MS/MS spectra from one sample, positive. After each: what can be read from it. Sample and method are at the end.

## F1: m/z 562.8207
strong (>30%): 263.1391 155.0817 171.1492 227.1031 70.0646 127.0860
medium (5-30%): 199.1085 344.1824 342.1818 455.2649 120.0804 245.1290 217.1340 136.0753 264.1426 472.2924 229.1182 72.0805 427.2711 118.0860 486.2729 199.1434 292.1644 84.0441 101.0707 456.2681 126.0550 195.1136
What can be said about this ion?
Fragments with one fitting formula: 120.0804 C8H10N+, 118.0860 C5H12NO2+, 101.0707 C4H9N2O+, 84.0441 C4H6NO+, 72.0805 C4H10N+, 70.0646 C4H8N+. Often a marker: 120.0804 (phenylalanine immonium), 70.0646 (proline immonium); isomers are possible. Elutes at 219 s.

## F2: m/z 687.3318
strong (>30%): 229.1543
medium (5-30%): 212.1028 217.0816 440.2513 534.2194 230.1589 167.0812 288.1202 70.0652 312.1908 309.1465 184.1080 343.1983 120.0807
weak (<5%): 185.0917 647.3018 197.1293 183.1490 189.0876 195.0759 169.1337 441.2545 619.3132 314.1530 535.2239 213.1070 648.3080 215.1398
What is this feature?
Fragments with one fitting formula: 120.0807 C8H10N+, 70.0652 C4H8N+. Elutes at 219 s.

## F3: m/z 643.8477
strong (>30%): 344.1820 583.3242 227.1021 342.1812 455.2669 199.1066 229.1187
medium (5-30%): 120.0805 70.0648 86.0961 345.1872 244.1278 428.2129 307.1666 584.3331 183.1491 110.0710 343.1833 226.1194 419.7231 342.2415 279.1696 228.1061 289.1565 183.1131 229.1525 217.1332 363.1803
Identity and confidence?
Fragments with one fitting formula: 120.0805 C8H10N+, 86.0961 C5H12N+, 70.0648 C4H8N+. Often a marker: 120.0805 (phenylalanine immonium), 86.0961 (leucine or isoleucine immonium), 70.0648 (proline immonium); isomers are possible. Elutes at 223 s.

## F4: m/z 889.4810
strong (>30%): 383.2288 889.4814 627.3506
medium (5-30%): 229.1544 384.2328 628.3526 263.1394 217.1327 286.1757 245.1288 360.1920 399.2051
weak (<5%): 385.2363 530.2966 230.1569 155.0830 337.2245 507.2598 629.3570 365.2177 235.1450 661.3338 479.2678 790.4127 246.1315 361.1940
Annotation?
Tentatively CCC(C)C(NC(=O)C1CCCN1C(=O)CNC(=O)C1CCCN1C(=O)C(Cc1ccccc1)NC(=O)C1CCCN1C(=O)C(Cc1ccc(O)cc1)NC(=O)C(N)C(C)C)C(=O)O or a related isomer (C46H64N8O10, [M+H]+). Class: Carboxylic acids and derivatives. Elutes at 224 s.
Candidates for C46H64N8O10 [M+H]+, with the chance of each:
0.38 CCC(C)C(NC(=O)C1CCCN1C(=O)CNC(=O)C1CCCN1C(=O)C(Cc1ccccc1)NC(=O)C1CCCN1C(=O)C(Cc1ccc(O)cc1)NC(=O)C(N)C(C)C)C(=O)O
0.62 other

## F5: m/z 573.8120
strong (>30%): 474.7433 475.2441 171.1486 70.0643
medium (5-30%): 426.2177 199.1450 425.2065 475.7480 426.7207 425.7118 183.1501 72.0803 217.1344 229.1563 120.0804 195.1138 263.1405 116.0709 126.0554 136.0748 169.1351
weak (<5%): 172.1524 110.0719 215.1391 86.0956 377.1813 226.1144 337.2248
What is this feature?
Fragments with one fitting formula: 126.0554 C6H8NO2+, 120.0804 C8H10N+, 116.0709 C5H10NO2+, 72.0803 C4H10N+, 70.0643 C4H8N+. Often a marker: 70.0643 (proline immonium); isomers are possible. Elutes at 224 s.

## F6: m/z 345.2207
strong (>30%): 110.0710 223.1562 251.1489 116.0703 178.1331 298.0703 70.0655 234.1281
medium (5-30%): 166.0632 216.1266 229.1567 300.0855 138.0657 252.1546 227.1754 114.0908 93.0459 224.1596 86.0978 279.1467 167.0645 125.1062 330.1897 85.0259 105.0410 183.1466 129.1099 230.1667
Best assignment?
Fragments with one fitting formula: 116.0703 C5H10NO2+, 70.0655 C4H8N+. Often a marker: 70.0655 (proline immonium); isomers are possible. Elutes at 225 s.

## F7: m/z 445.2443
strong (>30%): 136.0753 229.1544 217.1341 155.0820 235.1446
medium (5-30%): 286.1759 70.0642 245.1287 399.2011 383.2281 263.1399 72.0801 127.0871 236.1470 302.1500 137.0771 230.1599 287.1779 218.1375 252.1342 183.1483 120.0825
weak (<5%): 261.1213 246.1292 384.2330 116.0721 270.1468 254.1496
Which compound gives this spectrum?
Tentative formulas, best first: C23H33N4O5+ 0.11. Losses from the precursor: C2H6O to 399.2011. Fragments with one fitting formula: 127.0871 C6H11N2O+, 72.0801 C4H10N+, 70.0642 C4H8N+. Often a marker: 70.0642 (proline immonium); isomers are possible. Elutes at 229 s.

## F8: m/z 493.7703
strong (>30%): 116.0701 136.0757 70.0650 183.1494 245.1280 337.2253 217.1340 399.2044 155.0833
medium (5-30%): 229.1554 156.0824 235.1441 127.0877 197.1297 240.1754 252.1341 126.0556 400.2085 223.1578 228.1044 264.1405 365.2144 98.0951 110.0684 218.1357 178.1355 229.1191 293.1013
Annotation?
Fragments with one fitting formula: 126.0556 C6H8NO2+, 116.0701 C5H10NO2+, 98.0951 C6H12N+, 70.0650 C4H8N+. Often a marker: 70.0650 (proline immonium); isomers are possible. Elutes at 233 s.

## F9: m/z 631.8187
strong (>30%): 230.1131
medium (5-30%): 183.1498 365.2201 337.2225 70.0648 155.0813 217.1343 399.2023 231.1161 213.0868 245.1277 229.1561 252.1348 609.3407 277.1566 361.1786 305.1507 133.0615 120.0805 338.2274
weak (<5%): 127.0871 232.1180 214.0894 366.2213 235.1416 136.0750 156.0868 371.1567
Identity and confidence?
Fragments with one fitting formula: 120.0805 C8H10N+, 70.0648 C4H8N+. Elutes at 234 s.

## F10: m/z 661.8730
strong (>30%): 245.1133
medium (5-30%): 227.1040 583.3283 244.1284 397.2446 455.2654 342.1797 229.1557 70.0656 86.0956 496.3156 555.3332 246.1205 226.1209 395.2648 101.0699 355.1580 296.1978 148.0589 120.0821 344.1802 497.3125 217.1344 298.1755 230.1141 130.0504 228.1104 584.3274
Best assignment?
Fragments with one fitting formula: 101.0699 C4H9N2O+, 86.0956 C5H12N+, 70.0656 C4H8N+. Elutes at 235 s.

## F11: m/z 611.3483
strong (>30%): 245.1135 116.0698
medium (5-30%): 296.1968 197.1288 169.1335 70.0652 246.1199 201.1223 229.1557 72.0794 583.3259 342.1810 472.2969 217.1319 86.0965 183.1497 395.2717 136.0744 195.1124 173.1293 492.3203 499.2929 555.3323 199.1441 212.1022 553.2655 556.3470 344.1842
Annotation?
Fragments with one fitting formula: 116.0698 C5H10NO2+, 86.0965 C5H12N+, 72.0794 C4H10N+, 70.0652 C4H8N+. Often a marker: 86.0965 (leucine or isoleucine immonium), 70.0652 (proline immonium); isomers are possible. Elutes at 236 s.

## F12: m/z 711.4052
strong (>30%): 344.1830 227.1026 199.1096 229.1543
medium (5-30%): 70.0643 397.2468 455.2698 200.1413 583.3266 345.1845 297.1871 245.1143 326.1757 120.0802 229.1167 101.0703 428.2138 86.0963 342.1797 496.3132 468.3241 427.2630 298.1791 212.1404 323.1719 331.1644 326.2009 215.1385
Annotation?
Fragments with one fitting formula: 120.0802 C8H10N+, 101.0703 C4H9N2O+, 86.0963 C5H12N+, 70.0643 C4H8N+. Often a marker: 70.0643 (proline immonium); isomers are possible. Elutes at 242 s.

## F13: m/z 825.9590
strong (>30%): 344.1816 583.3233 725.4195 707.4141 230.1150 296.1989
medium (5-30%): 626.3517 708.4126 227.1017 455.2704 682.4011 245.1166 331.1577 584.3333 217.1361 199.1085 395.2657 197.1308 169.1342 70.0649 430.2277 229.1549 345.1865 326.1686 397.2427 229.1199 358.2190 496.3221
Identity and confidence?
Fragments with one fitting formula: 169.1342 C9H17N2O+, 70.0649 C4H8N+. Often a marker: 70.0649 (proline immonium); isomers are possible. Elutes at 244 s.

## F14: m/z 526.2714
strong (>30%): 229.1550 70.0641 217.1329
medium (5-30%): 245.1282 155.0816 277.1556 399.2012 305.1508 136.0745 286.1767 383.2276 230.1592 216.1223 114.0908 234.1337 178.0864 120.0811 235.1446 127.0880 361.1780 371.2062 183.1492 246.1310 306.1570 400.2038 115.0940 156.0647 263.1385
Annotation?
Fragments with one fitting formula: 120.0811 C8H10N+, 70.0641 C4H8N+. Often a marker: 70.0641 (proline immonium); isomers are possible. Elutes at 247 s.

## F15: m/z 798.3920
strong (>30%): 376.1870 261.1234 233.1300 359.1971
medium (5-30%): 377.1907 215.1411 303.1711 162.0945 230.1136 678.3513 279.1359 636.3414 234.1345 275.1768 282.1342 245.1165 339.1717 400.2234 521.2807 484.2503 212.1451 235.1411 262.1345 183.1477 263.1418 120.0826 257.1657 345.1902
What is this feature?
Fragment formulas: 303.1711 C17H23N2O3+, 261.1234 C14H17N2O3+, 230.1136 C9H16N3O4+. C40H56N5O12+; most likely C40H55N5O12 as [M+H]+. No structure assigned. Elutes at 248 s.
Candidates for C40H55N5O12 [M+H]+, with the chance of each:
0.11 CC(C)CC(NC(=O)C(Cc1ccccc1)NCC(=O)C(O)C(O)C(O)CO)C(=O)N1CCCC1C(=O)NC(Cc1ccc(O)cc1)C(=O)N1CCCC1C(=O)O (in silico)
0.89 other

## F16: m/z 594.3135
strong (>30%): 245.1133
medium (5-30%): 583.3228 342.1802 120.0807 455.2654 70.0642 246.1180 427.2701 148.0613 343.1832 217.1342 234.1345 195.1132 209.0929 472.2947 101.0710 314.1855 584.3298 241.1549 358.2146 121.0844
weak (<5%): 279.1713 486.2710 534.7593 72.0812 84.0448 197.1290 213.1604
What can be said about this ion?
Ion formula probably C27H48NO13+. This spectrum alone may not be enough to confirm it. Much of the strong signal is not assigned to this ion. Elutes at 248 s.

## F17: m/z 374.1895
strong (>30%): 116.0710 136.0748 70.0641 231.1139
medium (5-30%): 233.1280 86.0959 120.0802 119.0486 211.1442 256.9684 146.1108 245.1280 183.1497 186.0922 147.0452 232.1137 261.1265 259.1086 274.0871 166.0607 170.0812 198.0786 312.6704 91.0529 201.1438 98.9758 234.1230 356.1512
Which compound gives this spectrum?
Tentative formulas, best first: C20H28N3O2S+ 0.14. Fragments with one fitting formula: 120.0802 C8H10N+, 116.0710 C5H10NO2+, 86.0959 C5H12N+, 70.0641 C4H8N+. Often a marker: 120.0802 (phenylalanine immonium), 86.0959 (leucine or isoleucine immonium), 70.0641 (proline immonium); isomers are possible. Elutes at 249 s.

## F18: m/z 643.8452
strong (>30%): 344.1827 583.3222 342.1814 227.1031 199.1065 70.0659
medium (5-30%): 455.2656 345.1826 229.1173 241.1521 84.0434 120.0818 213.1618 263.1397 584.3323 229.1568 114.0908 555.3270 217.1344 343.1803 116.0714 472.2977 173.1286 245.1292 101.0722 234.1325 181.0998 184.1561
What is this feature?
Fragments with one fitting formula: 120.0818 C8H10N+, 116.0714 C5H10NO2+, 70.0659 C4H8N+. Often a marker: 120.0818 (phenylalanine immonium), 70.0659 (proline immonium); isomers are possible. Elutes at 252 s.

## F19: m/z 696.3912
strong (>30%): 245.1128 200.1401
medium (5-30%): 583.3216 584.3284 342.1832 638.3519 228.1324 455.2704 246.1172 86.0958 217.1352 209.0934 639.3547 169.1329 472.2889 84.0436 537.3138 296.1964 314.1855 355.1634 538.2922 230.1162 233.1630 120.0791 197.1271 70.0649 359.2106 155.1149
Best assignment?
Ion formula probably C36H58NO12+. This spectrum alone may not be enough to confirm it. Elutes at 254 s.

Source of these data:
MS platform: impact
Time: 72 h
Setting: static 24-well plate, 37 C
Run type: medium control
Medium: LB
Title: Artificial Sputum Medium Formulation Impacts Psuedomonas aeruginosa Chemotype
